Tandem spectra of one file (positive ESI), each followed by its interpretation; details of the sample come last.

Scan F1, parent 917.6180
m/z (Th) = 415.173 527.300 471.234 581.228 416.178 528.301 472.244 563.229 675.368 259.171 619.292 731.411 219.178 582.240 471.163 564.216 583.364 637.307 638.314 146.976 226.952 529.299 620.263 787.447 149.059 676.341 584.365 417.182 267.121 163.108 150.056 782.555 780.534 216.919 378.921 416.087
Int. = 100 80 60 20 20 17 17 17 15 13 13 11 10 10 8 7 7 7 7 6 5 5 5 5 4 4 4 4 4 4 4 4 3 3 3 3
[M+H]+ of C56H84O10; best candidate, uncertain: CC(C)(C)c1cc(CCC(=O)OCC(CO)(COC(=O)CCc2cc(C(C)(C)C)c(O)c(C(C)(C)C)c2)COC(=O)CCc2cc(C(C)(C)C)c(O)c(C(C)(C)C)c2)cc(C(C)(C)C)c1O. Eluted at 519 s.
Chance of each structure for C56H84O10 [M+H]+: CC(C)(C)c1cc(CCC(=O)OCC(CO)(COC(=O)CCc2cc(C(C)(C)C)c(O)c(C(C)(C)C)c2)COC(=O)CCc2cc(C(C)(C)C)c(O)c(C(C)(C)C)c2)cc(C(C)(C)C)c1O (0.70); something else (0.30)
Assigned peaks: 149.059: C9H9O2+; 259.171: C17H23O2+; 415.173: C23H27O7+; 471.163: C25H27O9+; 527.300: C31H43O7+; 529.299: C27H45O10+; 563.229: C32H35O9+; 583.364: C35H51O7+; 619.292: C36H43O9+; 731.411: C44H59O9+

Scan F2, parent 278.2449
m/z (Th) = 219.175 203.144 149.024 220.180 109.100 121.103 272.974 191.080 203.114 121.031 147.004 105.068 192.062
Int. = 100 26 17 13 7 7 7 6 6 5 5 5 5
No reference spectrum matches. Ranked ion formulas (unconfirmed): C18H32NO+ (28% of fragment height). Eluted at 258 s.

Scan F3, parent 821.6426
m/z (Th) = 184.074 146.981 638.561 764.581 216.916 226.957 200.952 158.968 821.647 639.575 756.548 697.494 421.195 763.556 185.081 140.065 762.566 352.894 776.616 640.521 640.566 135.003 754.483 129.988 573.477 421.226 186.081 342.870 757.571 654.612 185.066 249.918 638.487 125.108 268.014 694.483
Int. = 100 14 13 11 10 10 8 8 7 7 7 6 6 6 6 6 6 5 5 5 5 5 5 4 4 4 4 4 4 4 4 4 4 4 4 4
Ion formula probably C46H91N2NaO6P+. A better scan would help confirm this. Eluted at 505 s.
Assigned peaks: 640.566: C40H75NNaO3+; 821.647: C46H91N2NaO6P+ precursor

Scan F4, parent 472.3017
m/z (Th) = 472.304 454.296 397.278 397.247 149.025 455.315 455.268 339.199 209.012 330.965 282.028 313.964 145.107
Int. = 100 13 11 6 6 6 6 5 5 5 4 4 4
Ion formula C26H43NNaO5+; adduct and structure open. A better scan would help confirm this. Eluted at 307 s.

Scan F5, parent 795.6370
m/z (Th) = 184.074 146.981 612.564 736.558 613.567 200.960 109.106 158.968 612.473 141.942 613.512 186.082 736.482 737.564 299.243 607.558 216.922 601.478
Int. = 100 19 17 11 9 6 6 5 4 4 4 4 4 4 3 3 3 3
Ion formula probably C44H89N2NaO6P+. Eluted at 459 s.
Assigned peaks: 736.558: C41H80NNaO6P+ (loss of C3H9N)

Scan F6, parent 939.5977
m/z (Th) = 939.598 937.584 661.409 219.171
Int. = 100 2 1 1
Ion formula probably C51H88O13P+. A better scan would help confirm this. Eluted at 519 s.

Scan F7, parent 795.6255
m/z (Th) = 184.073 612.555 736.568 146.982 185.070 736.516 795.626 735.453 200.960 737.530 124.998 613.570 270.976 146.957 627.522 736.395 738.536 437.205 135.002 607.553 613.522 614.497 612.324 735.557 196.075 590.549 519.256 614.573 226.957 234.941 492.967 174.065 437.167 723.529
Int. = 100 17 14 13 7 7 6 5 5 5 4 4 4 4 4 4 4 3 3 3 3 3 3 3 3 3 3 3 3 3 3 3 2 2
Ion formula probably C44H89N2NaO6P+. A better scan would help confirm this. Eluted at 473 s.
Assigned peaks: 124.998: C4HN2O3+; 146.982: C2H5NaO4P+; 795.626: C44H89N2NaO6P+ precursor

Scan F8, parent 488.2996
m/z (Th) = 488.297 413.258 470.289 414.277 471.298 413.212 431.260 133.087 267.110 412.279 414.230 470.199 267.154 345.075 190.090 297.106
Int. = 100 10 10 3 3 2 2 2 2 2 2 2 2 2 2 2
Ion formula C26H43NNaO6+; adduct and structure open. Class: Steroids and steroid derivatives. A better scan would help confirm this. Eluted at 273 s.
Assigned peaks: 267.154: C13H24NaO4+; 470.289: C26H41NNaO5+ (loss of H2O); 488.297: C26H43NNaO6+ precursor

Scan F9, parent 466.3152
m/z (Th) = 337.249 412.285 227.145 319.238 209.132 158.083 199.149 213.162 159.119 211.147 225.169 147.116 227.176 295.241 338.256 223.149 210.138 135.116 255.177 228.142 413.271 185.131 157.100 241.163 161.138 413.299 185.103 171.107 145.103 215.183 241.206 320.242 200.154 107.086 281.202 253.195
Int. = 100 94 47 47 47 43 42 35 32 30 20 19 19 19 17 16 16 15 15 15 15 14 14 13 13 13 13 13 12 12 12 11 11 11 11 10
Likely glycocholic acid, CC(CCC(=O)NCC(=O)O)C1CCC2C3C(O)CC4CC(O)CCC4(C)C3CC(O)C12C (C26H43NO6, [M+H]+). Class: Steroids and steroid derivatives. Eluted at 274 s.
Chance of each structure for C26H43NO6 [M+H]+: glycocholic acid, CC(CCC(=O)NCC(=O)O)C1CCC2C3C(O)CC4CC(O)CCC4(C)C3CC(O)C12C (0.85); something else (0.15)
Assigned peaks: 107.086: C8H11+; 135.116: C10H15+; 147.116: C11H15+; 157.100: C12H13+; 185.131: C14H17+; 199.149: C15H19+; 209.132: C16H17+; 211.147: C16H19+; 213.162: C16H21+; 223.149: C17H19+; 253.195: C19H25+; 337.249: C24H33O+; 338.256: C16H36NO6+; 412.285: C26H38NO3+ (loss of 3 H2O); 413.271: C26H37O4+ (loss of 2 H2O + NH3)

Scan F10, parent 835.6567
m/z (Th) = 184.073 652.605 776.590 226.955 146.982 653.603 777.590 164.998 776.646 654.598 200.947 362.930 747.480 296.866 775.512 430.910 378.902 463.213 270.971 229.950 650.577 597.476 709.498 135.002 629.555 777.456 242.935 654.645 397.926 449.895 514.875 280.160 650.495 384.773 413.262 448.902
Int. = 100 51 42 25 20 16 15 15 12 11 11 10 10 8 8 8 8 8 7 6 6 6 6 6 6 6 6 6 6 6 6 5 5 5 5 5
Ion formula probably C47H93N2NaO6P+. Class: Sphingolipids. A better scan would help confirm this. Eluted at 478 s.
Assigned peaks: 146.982: C2H5NaO4P+; 776.590: C44H84NNaO6P+ (loss of C3H9N); 777.590: C43H83N2NaO6P+ (loss of C4H10)

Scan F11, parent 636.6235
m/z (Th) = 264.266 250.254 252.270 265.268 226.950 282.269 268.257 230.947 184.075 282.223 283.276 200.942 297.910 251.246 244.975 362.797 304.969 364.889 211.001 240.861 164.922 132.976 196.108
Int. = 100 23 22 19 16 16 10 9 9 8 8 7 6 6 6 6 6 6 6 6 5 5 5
Probably Cer 41:1;O2, C41H81NO3, as [M+H]+. Eluted at 478 s.
Assigned peaks: 250.254: C17H32N+; 252.270: C17H34N+; 264.266: C18H34N+

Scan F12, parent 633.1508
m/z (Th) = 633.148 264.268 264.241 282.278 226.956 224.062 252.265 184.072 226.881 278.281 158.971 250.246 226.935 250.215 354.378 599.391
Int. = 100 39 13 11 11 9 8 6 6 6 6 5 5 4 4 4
Reads as siloxane background ion. A better scan would help confirm this. Eluted at 491 s.

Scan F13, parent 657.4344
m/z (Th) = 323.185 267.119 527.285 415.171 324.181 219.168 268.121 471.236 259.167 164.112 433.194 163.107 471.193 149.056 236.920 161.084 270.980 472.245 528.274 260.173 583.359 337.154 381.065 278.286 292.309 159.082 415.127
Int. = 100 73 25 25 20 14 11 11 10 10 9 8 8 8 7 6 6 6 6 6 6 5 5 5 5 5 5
Ion C39H61O8+, likely [M+H]+ of C39H60O8; structure open. This ion alone may not settle the call. Eluted at 445 s.
Assigned peaks: 259.167: C17H23O2+; 323.185: C18H27O5+; 415.171: C23H27O7+; 471.236: C27H35O7+; 583.359: C35H51O7+ (loss of C4H10O)

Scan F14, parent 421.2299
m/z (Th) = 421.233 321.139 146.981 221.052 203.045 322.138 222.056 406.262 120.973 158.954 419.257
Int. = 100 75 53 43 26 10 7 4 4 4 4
Ion C18H39NaO7P+, likely [M+Na]+ of C18H39O7P; structure open. Eluted at 462 s.

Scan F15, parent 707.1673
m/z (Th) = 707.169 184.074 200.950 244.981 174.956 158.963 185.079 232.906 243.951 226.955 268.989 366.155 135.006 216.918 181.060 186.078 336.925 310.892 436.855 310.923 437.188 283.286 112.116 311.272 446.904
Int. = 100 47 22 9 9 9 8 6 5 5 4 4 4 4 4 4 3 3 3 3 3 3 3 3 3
Reads as siloxane background ion. A better scan would help confirm this. Eluted at 517 s.

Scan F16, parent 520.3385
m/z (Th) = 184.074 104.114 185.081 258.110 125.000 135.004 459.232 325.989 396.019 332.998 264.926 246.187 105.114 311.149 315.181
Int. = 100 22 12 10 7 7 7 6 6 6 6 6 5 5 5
Ion C26H51NO7P+, likely [M+H]+ of C26H50NO7P; structure open. Class: Glycerophospholipids. Eluted at 345 s.
Assigned peaks: 125.000: C2H6O4P+; 185.081: C9H13O4+

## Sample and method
Acquired on: maXis
This injection: run type: blank; method: positive mode LC-MS/MS, maXis
Study: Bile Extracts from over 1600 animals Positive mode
Tags: Bile Acids, Animals, Bile Salts
